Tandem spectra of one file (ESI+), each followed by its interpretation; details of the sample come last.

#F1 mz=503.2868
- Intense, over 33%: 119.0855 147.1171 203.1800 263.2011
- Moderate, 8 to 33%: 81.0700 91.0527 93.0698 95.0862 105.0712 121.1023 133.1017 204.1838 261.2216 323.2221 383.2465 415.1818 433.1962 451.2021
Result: Precursor loses C6H12O6 to 323.2221. Low-mass fragments fit 147.1171 C11H15+, 133.1017 C10H13+, 119.0855 C9H11+, 95.0862 C7H11+, 93.0698 C7H9+, 81.0700 C6H9+. No confident formula. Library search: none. Observed at 4.4 min.

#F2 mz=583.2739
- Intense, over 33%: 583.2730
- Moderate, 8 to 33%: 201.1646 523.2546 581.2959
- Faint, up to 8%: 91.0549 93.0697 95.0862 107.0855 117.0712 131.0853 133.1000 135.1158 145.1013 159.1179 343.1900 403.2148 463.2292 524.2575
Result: Precursor loses C2H4O2 to 523.2546. Tentative composition C27H44NaO12+. This scan alone may not settle the call. Estimated probability 0.69. Observed at 4.2 min.

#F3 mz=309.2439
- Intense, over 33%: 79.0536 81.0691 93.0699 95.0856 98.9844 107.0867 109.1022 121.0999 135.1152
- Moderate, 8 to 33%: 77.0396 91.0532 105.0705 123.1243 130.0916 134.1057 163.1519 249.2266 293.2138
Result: Tentative composition C19H33O3+. Observed at 4.4 min.

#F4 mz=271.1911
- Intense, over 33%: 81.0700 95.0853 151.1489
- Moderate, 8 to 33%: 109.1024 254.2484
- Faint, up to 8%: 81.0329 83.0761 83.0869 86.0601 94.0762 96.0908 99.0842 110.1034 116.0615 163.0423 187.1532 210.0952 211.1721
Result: C15H27O4+; most likely C15H26O4 as [M+H]+. No structure assigned. This scan alone may not settle the call. Estimated probability 0.86. Observed at 4.2 min.

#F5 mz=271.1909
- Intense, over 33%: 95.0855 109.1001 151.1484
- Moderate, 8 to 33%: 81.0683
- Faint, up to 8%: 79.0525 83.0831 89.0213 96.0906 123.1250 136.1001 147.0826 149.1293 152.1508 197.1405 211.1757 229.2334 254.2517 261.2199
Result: C15H27O4+; most likely C15H26O4 as [M+H]+. No structure assigned. This scan alone may not settle the call. Estimated probability 0.82. Observed at 4.4 min.

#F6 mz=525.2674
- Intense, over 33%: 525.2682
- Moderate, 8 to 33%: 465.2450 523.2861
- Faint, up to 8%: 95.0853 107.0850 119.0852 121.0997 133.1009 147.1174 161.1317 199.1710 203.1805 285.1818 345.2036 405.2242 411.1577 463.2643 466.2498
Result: Precursor loses C2H4O2 to 465.2450, C6H12O6 to 345.2036. Tentative composition C25H42NaO10+. This ion alone may not settle the call. Estimated probability 0.58. Observed at 4.4 min.

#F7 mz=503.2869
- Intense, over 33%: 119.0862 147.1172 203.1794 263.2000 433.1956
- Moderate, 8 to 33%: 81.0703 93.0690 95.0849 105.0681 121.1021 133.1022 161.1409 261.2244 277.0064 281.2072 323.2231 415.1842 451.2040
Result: Precursor loses C6H12O6 to 323.2231. Low-mass fragments fit 147.1172 C11H15+, 133.1022 C10H13+, 121.1021 C9H13+, 119.0862 C9H11+, 95.0849 C7H11+, 81.0703 C6H9+. No confident formula. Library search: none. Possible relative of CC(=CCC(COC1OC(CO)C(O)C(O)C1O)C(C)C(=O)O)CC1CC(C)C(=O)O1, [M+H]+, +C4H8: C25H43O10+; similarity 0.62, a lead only. Observed at 4.4 min.

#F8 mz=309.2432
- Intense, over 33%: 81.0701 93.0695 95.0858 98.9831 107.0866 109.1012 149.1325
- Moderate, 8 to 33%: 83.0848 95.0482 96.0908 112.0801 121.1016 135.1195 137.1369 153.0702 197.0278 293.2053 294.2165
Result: Tentative composition C19H33O3+. Estimated probability 0.80. Observed at 4.4 min.

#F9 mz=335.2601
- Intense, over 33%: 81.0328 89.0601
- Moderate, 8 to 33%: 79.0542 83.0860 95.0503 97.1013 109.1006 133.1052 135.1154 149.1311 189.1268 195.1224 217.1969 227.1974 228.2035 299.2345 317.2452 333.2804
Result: Tentative composition C21H35O3+. This scan alone may not settle the call. Estimated probability 0.84. Observed at 4.4 min.

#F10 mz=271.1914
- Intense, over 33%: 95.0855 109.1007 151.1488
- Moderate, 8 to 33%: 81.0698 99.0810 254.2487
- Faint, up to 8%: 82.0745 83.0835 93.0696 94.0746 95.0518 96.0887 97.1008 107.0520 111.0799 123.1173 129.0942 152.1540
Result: C15H27O4+; most likely C15H26O4 as [M+H]+. No structure assigned. Estimated probability 0.87. Observed at 4.2 min.

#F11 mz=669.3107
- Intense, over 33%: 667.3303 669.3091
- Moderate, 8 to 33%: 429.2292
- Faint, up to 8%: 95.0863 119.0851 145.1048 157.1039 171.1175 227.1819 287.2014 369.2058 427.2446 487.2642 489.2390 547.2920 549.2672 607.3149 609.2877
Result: Precursor loses C2H4O2 to 609.2877. Tentative composition C31H50NaO14+. This scan alone may not settle the call. Observed at 4.2 min.

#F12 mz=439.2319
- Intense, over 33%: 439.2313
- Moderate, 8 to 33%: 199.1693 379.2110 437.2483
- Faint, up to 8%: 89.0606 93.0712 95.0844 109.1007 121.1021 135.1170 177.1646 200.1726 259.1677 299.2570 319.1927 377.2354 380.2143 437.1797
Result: Precursor loses C2H4O2 to 379.2110, C6H12O6 to 259.1677. Tentative composition C21H36NaO8+. This scan alone may not settle the call. Estimated probability 0.69. Observed at 4.4 min.

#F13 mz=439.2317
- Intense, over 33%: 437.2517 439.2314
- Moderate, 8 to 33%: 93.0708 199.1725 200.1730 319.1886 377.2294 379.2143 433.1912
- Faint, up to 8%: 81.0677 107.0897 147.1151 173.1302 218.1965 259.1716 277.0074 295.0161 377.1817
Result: Ion formula C21H36NaO8+; adduct and structure open. This scan alone may not settle the call. Observed at 4.4 min.

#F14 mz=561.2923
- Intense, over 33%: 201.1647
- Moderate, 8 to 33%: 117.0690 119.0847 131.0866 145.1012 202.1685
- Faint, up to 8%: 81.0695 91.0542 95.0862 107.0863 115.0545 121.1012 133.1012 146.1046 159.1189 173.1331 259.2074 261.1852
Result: Low-mass fragments fit 173.1331 C13H17+, 145.1012 C11H13+, 121.1012 C9H13+, 107.0863 C8H11+, 95.0862 C7H11+, 91.0542 C7H7+. No confident formula. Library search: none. Observed at 4.2 min.

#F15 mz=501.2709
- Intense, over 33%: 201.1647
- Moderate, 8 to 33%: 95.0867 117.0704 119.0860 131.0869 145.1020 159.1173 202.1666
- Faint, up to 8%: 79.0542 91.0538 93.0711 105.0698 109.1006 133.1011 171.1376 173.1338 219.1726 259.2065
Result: Tentative composition C25H41O10+. Estimated probability 0.88. Observed at 4.2 min.

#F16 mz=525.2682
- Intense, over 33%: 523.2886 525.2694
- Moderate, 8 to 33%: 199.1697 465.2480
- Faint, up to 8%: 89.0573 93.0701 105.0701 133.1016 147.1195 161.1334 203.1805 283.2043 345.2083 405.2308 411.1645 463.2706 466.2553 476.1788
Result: Precursor loses C2H4O2 to 465.2480. Tentative composition C25H42NaO10+. This ion alone may not settle the call. Observed at 4.4 min.

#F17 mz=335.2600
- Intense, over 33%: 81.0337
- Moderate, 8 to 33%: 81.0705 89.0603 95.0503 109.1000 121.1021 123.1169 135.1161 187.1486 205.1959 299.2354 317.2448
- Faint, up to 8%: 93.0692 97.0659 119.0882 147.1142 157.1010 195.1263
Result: Tentative composition C21H35O3+. This ion alone may not settle the call. Estimated probability 0.69. Observed at 4.4 min.

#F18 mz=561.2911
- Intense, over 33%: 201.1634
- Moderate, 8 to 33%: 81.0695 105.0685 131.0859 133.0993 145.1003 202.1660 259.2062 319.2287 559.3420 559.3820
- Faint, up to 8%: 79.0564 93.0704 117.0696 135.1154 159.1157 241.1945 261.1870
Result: Low-mass fragments fit 131.0859 C10H11+, 117.0696 C9H9+, 93.0704 C7H9+, 81.0695 C6H9+. No confident formula. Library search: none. Observed at 4.2 min.

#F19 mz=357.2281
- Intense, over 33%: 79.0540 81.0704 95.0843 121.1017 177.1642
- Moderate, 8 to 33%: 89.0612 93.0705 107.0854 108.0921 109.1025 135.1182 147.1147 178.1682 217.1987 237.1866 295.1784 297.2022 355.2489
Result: Precursor loses C6H12O6 to 177.1642. Tentative composition C19H33O6+. This scan alone may not settle the call. Estimated probability 0.80. Observed at 4.4 min.
Possible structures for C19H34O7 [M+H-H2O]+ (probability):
- 0.25 CC1=C(CCC(C)OC2OC(CO)C(O)C(O)C2O)C(C)(C)CC(O)C1
- 0.75 none of these

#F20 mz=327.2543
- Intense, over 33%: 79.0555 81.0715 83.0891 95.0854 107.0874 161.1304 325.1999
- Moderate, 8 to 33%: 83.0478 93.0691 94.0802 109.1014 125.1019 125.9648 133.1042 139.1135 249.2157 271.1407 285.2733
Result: Tentative composition C19H35O4+. Much of the strong signal is not assigned to this ion. Observed at 4.4 min.

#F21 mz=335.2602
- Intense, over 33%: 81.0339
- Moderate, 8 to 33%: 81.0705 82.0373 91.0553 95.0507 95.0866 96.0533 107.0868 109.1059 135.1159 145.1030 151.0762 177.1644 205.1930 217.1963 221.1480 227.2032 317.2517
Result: Low-mass fragments fit 151.0762 C9H11O2+, 95.0866 C7H11+, 91.0553 C7H7+, 81.0705 C6H9+, 81.0339 C5H5O+. Possible markers: 91.0553 (benzyl or tropylium). Ranked ion formulas (unconfirmed): C21H35O3+ 0.57; C18H39O3S+ 0.08. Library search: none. Observed at 4.4 min.

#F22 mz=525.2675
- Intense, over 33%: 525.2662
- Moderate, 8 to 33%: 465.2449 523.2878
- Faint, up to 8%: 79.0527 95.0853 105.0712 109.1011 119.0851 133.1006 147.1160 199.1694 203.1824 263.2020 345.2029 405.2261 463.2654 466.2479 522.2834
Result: Precursor loses C2H4O2 to 465.2449, C6H12O6 to 345.2029. Tentative composition C25H42NaO10+. This ion alone may not settle the call. Estimated probability 0.75. Observed at 4.4 min.

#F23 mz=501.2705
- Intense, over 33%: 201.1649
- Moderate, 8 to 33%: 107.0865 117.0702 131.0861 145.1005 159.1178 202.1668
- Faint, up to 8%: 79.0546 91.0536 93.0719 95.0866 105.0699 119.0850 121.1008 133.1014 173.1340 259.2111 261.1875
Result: C25H41O10+; most likely C25H40O10 as [M+H]+. No structure assigned. Estimated probability 0.80. Observed at 4.2 min.

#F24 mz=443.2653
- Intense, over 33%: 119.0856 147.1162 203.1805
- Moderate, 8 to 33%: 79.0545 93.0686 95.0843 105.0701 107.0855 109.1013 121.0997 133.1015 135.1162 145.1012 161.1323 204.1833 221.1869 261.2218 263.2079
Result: Tentative composition C23H39O8+. Estimated probability 0.56. Observed at 4.4 min.
Possible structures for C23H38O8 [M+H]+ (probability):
- 0.11 Cochliobolin E, CC(=O)OCC1C2C(COC3OC(CO)C(O)C(O)C3O)=C(C)C1(C)CCC2C(C)C
- 0.89 none of these

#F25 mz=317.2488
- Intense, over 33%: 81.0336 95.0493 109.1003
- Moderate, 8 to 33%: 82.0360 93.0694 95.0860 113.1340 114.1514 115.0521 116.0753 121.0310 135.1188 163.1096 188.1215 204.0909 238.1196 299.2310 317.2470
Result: Tentative composition C21H33O2+. Observed at 4.4 min.

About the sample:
Sample origin: Homo sapiens
Mass spectrometer: maXis
Study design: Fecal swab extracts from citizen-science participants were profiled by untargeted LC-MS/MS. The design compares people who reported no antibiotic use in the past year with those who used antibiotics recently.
Material: feces (swab extract)
Extract: 90% ethanol
Method: RP C18 LC-MS/MS positive, maXis qTOF
Data set: AMG 500 antibiotics 09222016
Repository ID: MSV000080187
